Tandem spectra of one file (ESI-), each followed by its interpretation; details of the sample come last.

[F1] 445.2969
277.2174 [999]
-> Best ion formula, uncertain: C25H42NaO5-. Another ion of the same compound would help confirm this. (p = 0.64) The spectrum may be mixed. RT 7.8 min. CE 30.
Assigned peaks: 277.2174 C18H29O2- loss of C7H13NaO3

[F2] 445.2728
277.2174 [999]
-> Best ion formula, uncertain: C23H42O6P-. Another ion of the same compound would help confirm this. (p = 0.83) The spectrum may be mixed. RT 7.8 min. CE 30.
Assigned peaks: 277.2174 C18H29O2- loss of C5H13O4P

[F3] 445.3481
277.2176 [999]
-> Likely multiply charged ion. Another ion of the same compound would help confirm this. (p = 0.90) The spectrum may be mixed. RT 7.9 min. CE 30.

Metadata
Species: Ipomoea batatas
Instrument: Shimadzu LCMS-9030
Preparation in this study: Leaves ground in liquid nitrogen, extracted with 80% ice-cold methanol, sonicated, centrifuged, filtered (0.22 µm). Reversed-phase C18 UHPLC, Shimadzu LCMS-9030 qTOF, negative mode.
Material: leaves
Strain: Atacama
Extract: 80% methanol
Method: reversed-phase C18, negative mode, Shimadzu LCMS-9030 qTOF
This injection: number: 1
Study: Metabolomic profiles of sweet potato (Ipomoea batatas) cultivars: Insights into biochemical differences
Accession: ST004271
